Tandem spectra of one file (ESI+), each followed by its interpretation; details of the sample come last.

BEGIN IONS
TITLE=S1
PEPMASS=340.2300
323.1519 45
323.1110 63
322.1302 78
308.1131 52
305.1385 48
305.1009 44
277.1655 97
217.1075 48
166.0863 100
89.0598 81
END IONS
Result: By mass alone: 89.0598 C4H9O2+. It comes off at 4.1 min.

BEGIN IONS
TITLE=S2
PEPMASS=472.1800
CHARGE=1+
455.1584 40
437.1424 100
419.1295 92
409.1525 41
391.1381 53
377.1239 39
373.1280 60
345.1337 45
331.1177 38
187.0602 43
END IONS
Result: Ion formula C21H30NO11+; adduct and structure open. Estimated probability 1.00. It comes off at 4.2 min.
Peaks: 391.1381 C20H23O8+ (CH7NO3 lost); 377.1239 C19H21O8+ (C2H9NO3 lost); 373.1280 C20H21O7+ (CH9NO4 lost); 345.1337 C19H21O6+; 331.1177 C18H19O6+; 187.0602 C8H11O5+

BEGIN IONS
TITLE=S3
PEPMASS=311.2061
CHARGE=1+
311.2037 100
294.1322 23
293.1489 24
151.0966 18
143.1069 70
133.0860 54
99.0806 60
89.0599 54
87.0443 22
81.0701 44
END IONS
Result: Tentative formulas, best first: C14H31O7+ (score 0.69, explains 61%). If right, neutral C14H30O7, [M+H]+. Assuming C14H31O7+: fragment formulas: 151.0966 C6H15O4+, 143.1069 C8H15O2+, 133.0860 C6H13O3+, 99.0806 C6H11O+, 89.0599 C4H9O2+, 87.0443 C4H7O2+, 81.0701 C6H9+. It comes off at 4.2 min.

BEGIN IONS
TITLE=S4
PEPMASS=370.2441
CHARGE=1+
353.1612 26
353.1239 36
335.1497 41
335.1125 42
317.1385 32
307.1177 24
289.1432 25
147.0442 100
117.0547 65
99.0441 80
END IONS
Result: Ion formula C16H36NO8+; adduct and structure open. This scan alone may not settle the call. It comes off at 4.2 min.

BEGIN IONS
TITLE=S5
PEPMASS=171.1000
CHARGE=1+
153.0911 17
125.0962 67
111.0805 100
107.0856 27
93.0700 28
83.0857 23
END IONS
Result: By mass alone: 125.0962 C8H13O+, 111.0805 C7H11O+, 107.0856 C8H11+, 93.0700 C7H9+, 83.0857 C6H11+. It comes off at 4.2 min.

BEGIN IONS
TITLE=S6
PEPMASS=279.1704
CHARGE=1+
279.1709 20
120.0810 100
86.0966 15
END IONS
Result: [M+H]+ of C15H22N2O3; a weak lead is H-Phe-Leu-OH, CC(C)CC(NC(=O)C(N)Cc1ccccc1)C(=O)O or something close to it. Class: Carboxylic acids and derivatives. Estimated probability 0.53. It comes off at 4.2 min.
Peaks: 279.1709 precursor; 120.0810 C8H10N+; 86.0966 C5H12N+

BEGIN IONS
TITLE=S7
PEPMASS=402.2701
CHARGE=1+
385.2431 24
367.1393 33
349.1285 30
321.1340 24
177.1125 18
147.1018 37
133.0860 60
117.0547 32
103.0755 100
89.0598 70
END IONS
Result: [M+NH4]+ of C17H36O9; a weak lead is COCCOCCOCCOCCOCCOCCOCCOCCO or something close to it. Estimated probability 0.52. It comes off at 4.2 min.
Peaks: 385.2431 C17H37O9+ (NH3 lost); 177.1125 C8H17O4+; 147.1018 C7H15O3+; 133.0860 C6H13O3+; 117.0547 C5H9O3+; 103.0755 C5H11O2+; 89.0598 C4H9O2+
Ranked candidates for C17H36O9 [M+NH4]+: COCCOCCOCCOCCOCCOCCOCCOCCO: 0.35; other: 0.65

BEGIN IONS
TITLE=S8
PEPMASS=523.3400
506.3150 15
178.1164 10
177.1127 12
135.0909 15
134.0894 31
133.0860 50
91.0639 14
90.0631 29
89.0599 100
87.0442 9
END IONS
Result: By mass alone: 133.0860 C6H13O3+, 89.0599 C4H9O2+, 87.0442 C4H7O2+. It comes off at 4.3 min.

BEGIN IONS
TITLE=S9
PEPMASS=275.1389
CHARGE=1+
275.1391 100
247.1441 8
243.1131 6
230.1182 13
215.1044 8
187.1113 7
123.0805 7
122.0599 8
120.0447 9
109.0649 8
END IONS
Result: Ion formula C15H19N2O3+; adduct and structure open. This scan alone may not settle the call. Estimated probability 0.94. It comes off at 4.3 min.
Peaks: 275.1391 precursor; 247.1441 C14H19N2O2+ (CO lost); 243.1131 C14H15N2O2+ (CH4O lost); 230.1182 C14H16NO2+ (CH3NO lost); 187.1113 C13H15O+ (C2H4N2O2 lost); 123.0805 C8H11O+; 122.0599 C7H8NO+; 120.0447 C7H6NO+; 109.0649 C7H9O+

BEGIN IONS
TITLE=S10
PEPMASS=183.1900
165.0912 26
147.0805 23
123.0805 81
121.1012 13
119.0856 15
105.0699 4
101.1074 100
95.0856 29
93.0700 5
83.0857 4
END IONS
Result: No annotation. It comes off at 4.3 min.

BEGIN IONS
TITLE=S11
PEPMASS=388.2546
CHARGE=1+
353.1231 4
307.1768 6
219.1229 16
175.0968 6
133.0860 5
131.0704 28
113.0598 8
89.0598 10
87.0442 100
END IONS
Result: [M+NH4]+ of C16H34O9; best candidate, uncertain: Octaethylene glycol, OCCOCCOCCOCCOCCOCCOCCOCCO. Estimated probability 0.55. It comes off at 4.3 min.
Peaks: 175.0968 C8H15O4+; 133.0860 C6H13O3+; 131.0704 C6H11O3+; 113.0598 C6H9O2+; 89.0598 C4H9O2+; 87.0442 C4H7O2+
Ranked candidates for C16H34O9 [M+NH4]+: Octaethylene glycol, OCCOCCOCCOCCOCCOCCOCCOCCO: 0.55; other: 0.45

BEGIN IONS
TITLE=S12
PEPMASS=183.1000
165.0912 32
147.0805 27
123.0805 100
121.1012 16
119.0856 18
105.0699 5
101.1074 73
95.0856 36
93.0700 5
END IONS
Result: By mass alone: 123.0805 C8H11O+, 121.1012 C9H13+, 119.0856 C9H11+, 101.1074 C5H13N2+, 95.0856 C7H11+, 93.0700 C7H9+. It comes off at 4.3 min.

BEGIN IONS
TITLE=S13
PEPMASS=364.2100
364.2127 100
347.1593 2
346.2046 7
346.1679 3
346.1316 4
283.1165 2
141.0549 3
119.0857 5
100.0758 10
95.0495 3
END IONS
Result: By mass alone: 141.0549 C7H9O3+, 119.0857 C9H11+, 100.0758 C5H10NO+, 95.0495 C6H7O+. It comes off at 4.3 min.

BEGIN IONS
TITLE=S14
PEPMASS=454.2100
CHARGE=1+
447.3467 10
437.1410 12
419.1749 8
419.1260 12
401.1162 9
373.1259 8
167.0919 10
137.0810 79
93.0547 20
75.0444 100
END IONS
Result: By mass alone: 167.0919 C6H15O5+, 137.0810 C5H13O4+, 93.0547 C3H9O3+, 75.0444 C3H7O2+. It comes off at 4.3 min.

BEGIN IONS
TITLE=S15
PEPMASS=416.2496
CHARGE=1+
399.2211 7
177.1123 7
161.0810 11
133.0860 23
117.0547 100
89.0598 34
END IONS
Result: [M+NH4]+ of C17H34O10; a weak lead is COC(=O)COCCOCCOCCOCCOCCOCCOCCO or something close to it. Class: Carboxylic acids and derivatives. Estimated probability 0.52. It comes off at 4.3 min.
Peaks: 177.1123 C8H17O4+; 161.0810 C7H13O4+; 133.0860 C6H13O3+; 117.0547 C5H9O3+; 89.0598 C4H9O2+
Ranked candidates for C17H34O10 [M+NH4]+: COC(=O)COCCOCCOCCOCCOCCOCCOCCO: 0.38; other: 0.62

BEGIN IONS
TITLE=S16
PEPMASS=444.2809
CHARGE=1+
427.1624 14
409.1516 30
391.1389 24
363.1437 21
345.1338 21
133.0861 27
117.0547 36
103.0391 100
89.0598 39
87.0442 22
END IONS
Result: Ion formula probably C19H42NO10+. Estimated probability 0.57. It comes off at 4.4 min.
Peaks: 133.0861 C6H13O3+; 117.0547 C5H9O3+; 103.0391 C4H7O3+; 89.0598 C4H9O2+; 87.0442 C4H7O2+

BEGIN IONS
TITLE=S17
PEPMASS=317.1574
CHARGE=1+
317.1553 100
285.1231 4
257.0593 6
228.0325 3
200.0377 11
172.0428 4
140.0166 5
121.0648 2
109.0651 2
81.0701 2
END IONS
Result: By mass alone: 121.0648 C8H9O+, 109.0651 C7H9O+, 81.0701 C6H9+. It comes off at 4.4 min.

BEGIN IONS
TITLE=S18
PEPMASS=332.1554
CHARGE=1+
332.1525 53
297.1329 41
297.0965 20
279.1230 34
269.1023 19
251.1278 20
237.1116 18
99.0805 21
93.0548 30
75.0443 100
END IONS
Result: C11H26NO10+; most likely C11H22O10 as [M+NH4]+. No structure assigned. It comes off at 4.4 min.

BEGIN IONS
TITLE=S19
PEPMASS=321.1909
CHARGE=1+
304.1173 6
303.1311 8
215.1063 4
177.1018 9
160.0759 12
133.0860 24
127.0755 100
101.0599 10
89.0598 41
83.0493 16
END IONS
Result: Ion formula probably C15H29O7+. Estimated probability 0.68. It comes off at 4.4 min.
Peaks: 133.0860 C6H13O3+; 127.0755 C7H11O2+; 101.0599 C5H9O2+; 89.0598 C4H9O2+; 83.0493 C5H7O+
Ranked candidates for C15H28O7 [M+H]+: CC=C(C)C(=O)OCCOCCOCCOCCOCCO: 0.07; CC(C)=CC(=O)OCCOCCOCCOCCOCCO: 0.04; 1,4,7,10,13,16-hexaoxacyclohenicosan-17-one, O=C1CCCCOCCOCCOCCOCCOCCO1: 0.03; other: 0.86

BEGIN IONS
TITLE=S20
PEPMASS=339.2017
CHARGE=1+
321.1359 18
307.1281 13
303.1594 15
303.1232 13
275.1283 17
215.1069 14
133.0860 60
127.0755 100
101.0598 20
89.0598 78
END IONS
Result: Ion formula probably C15H31O8+. May be an in-source fragment. Estimated probability 0.72. It comes off at 4.4 min.
Peaks: 133.0860 C6H13O3+; 127.0755 C7H11O2+; 101.0598 C5H9O2+; 89.0598 C4H9O2+

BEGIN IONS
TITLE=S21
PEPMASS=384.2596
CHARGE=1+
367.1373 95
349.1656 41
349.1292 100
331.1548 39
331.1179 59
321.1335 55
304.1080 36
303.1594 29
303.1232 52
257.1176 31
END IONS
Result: Ion formula C17H38NO8+; adduct and structure open. This scan alone may not settle the call. Some main peaks are unassigned, so the spectrum may be mixed. It comes off at 4.4 min.

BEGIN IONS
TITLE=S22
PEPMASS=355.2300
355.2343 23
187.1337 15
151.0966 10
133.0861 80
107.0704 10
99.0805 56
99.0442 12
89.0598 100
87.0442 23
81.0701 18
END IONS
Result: By mass alone: 151.0966 C6H15O4+, 133.0861 C6H13O3+, 107.0704 C4H11O3+, 99.0805 C6H11O+, 99.0442 C5H7O2+, 89.0598 C4H9O2+, 87.0442 C4H7O2+, 81.0701 C6H9+. It comes off at 4.4 min.

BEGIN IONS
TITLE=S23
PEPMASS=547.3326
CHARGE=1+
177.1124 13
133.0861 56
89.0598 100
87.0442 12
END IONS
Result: [M+H]+ of C24H50O13, probably dodecaethylene glycol, OCCOCCOCCOCCOCCOCCOCCOCCOCCOCCOCCOCCO. Class: Organooxygen compounds. Estimated probability 0.84. It comes off at 4.4 min.
Peaks: 177.1124 C8H17O4+ from *CCOCCOCCOCCO; 133.0861 C6H13O3+ from *CCOCCOCCO; 89.0598 C4H9O2+ from *CCOCCO; 87.0442 C4H7O2+
Ranked candidates for C24H50O13 [M+H]+: dodecaethylene glycol, OCCOCCOCCOCCOCCOCCOCCOCCOCCOCCOCCOCCO: 0.84; other: 0.16

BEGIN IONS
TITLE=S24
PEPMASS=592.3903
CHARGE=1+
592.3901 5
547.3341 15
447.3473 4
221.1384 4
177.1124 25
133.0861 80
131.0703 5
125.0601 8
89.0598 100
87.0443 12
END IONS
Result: C26H58NO13+; most likely C26H54O13 as [M+NH4]+. No structure assigned. Class: Organooxygen compounds. Estimated probability 0.76. It comes off at 4.4 min.
Peaks: 592.3901 precursor; 547.3341 C24H51O13+ (C2H7N lost); 221.1384 C10H21O5+; 177.1124 C8H17O4+; 133.0861 C6H13O3+; 131.0703 C6H11O3+; 125.0601 C7H9O2+; 89.0598 C4H9O2+; 87.0443 C4H7O2+
Ranked candidates for C26H54O13 [M+NH4]+: CCOCCOCCOCCOCCOCCOCCOCCOCCOCCOCCOCCOCCO: 0.43; OCCOCCOCCOCCOCCOCCCCOCCOCCOCCOCCOCCOCCO: 0.05; other: 0.52

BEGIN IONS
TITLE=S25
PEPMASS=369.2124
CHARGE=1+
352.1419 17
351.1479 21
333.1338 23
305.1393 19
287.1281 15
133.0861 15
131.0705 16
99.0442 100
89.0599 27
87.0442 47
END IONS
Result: [M+H]+ of C16H32O9; a weak lead is COC(=O)CCOCCOCCOCCOCCOCCOCCO or something close to it. Estimated probability 0.50. It comes off at 4.5 min.
Peaks: 133.0861 C6H13O3+; 131.0705 C6H11O3+; 99.0442 C5H7O2+; 89.0599 C4H9O2+; 87.0442 C4H7O2+
Ranked candidates for C16H32O9 [M+H]+: COC(=O)CCOCCOCCOCCOCCOCCOCCO: 0.27; other: 0.73

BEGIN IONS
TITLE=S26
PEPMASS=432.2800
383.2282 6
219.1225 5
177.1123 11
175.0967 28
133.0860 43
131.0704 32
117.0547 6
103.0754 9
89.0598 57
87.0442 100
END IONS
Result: [M+NH4]+ of C18H38O10, probably Nonaethylene glycol, OCCOCCOCCOCCOCCOCCOCCOCCOCCO. Class: Organooxygen compounds. Estimated probability 0.75. It comes off at 4.5 min.
Peaks: 383.2282 C17H35O9+ (CH7NO lost); 219.1225 C10H19O5+; 177.1123 C8H17O4+ from *CCOCCOCCOCCO; 175.0967 C8H15O4+; 133.0860 C6H13O3+ from *CCOCCOCCO; 131.0704 C6H11O3+; 117.0547 C5H9O3+; 103.0754 C5H11O2+; 89.0598 C4H9O2+ from *CCOCCO; 87.0442 C4H7O2+
Ranked candidates for C18H38O10 [M+NH4]+: Nonaethylene glycol, OCCOCCOCCOCCOCCOCCOCCOCCOCCO: 0.75; other: 0.25

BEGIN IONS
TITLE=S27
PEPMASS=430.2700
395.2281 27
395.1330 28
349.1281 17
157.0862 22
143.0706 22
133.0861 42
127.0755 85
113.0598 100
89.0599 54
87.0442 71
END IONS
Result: By mass alone: 157.0862 C8H13O3+, 143.0706 C7H11O3+, 133.0861 C6H13O3+, 127.0755 C7H11O2+, 113.0598 C6H9O2+, 89.0599 C4H9O2+, 87.0442 C4H7O2+. It comes off at 4.5 min.

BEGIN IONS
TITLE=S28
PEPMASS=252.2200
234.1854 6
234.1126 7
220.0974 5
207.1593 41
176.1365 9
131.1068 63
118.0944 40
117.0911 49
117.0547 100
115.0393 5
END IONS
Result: Unknown. It comes off at 4.5 min.

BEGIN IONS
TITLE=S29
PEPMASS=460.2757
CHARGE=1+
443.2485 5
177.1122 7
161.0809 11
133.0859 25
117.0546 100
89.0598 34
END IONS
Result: [M+NH4]+ of C19H38O11, probably COC(=O)COCCOCCOCCOCCOCCOCCOCCOCCO. Class: Carboxylic acids and derivatives. Estimated probability 0.74. It comes off at 4.5 min.
Peaks: 443.2485 C19H39O11+ (NH3 lost); 177.1122 C8H17O4+ from *CCOCCOCCOCCO; 161.0809 C7H13O4+; 133.0859 C6H13O3+ from *CCOCCOCCO; 117.0546 C5H9O3+; 89.0598 C4H9O2+ from *CCOCCO
Ranked candidates for C19H38O11 [M+NH4]+: COC(=O)COCCOCCOCCOCCOCCOCCOCCOCCO: 0.74; O=C(O)CCOCCOCCOCCOCCOCCOCCOCCOCCO: 0.05; other: 0.21

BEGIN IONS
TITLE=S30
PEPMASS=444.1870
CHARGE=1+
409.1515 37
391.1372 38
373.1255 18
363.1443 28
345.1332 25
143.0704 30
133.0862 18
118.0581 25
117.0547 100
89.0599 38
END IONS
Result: C20H30NO10+; most likely C20H26O10 as [M+NH4]+. No structure assigned. This scan alone may not settle the call. Estimated probability 0.93. It comes off at 4.5 min.
Peaks: 363.1443 C19H23O7+ (CH7NO3 lost); 345.1332 C19H21O6+ (CH9NO4 lost); 143.0704 C7H11O3+; 133.0862 C6H13O3+; 117.0547 C5H9O3+; 89.0599 C4H9O2+

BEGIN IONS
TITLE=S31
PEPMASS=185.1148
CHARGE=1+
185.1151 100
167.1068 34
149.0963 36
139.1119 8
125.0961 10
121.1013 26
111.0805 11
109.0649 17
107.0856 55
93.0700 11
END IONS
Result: Ion formula C8H18NaO3+; adduct and structure open. Another ion of the same compound would help confirm this. It comes off at 4.6 min.

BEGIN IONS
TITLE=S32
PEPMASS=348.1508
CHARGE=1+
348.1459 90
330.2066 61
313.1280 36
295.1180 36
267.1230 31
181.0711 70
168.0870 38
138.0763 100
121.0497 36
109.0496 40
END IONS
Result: Precursor loses C6H12O6 to 168.0870. By mass alone: 121.0497 C4H9O4+, 109.0496 C3H9O4+. It comes off at 4.6 min.

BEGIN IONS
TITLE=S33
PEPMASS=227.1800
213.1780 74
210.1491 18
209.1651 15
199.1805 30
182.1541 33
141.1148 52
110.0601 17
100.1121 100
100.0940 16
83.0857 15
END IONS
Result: By mass alone: 83.0857 C6H11+. It comes off at 4.6 min.

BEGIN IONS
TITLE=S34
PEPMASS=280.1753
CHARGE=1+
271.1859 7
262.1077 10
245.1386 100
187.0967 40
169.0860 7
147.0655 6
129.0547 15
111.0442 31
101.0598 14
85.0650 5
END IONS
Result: C12H26NO6+; most likely C12H22O6 as [M+NH4]+. No structure assigned. This scan alone may not settle the call. Estimated probability 0.86. It comes off at 4.7 min.
Peaks: 245.1386 C12H21O5+ (H2O + NH3 lost); 187.0967 C9H15O4+ (C3H11NO2 lost); 169.0860 C9H13O3+; 147.0655 C6H11O4+; 129.0547 C6H9O3+; 111.0442 C6H7O2+; 101.0598 C5H9O2+; 85.0650 C5H9O+
Ranked candidates for C12H22O6 [M+NH4]+: bis(2-hydroxypropyl) hexanedioate, CC(O)COC(=O)CCCCC(=O)OCC(C)O: 0.32; bis(1-hydroxypropan-2-yl) hexanedioate, CC(CO)OC(=O)CCCCC(=O)OC(C)CO: 0.05; bis(3-hydroxypropyl) hexanedioate, O=C(CCCCC(=O)OCCCO)OCCCO: 0.04; other: 0.59

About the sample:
Source given for the study: environmental samples
MS platform: Q Exactive
Study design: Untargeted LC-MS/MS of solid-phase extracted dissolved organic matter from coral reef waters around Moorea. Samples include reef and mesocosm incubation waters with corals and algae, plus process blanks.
Sample: extract: solid-phase extraction (PPL); setting: coral reef, Moorea; material: reef seawater dissolved organic matter (PPL extract)
Dataset: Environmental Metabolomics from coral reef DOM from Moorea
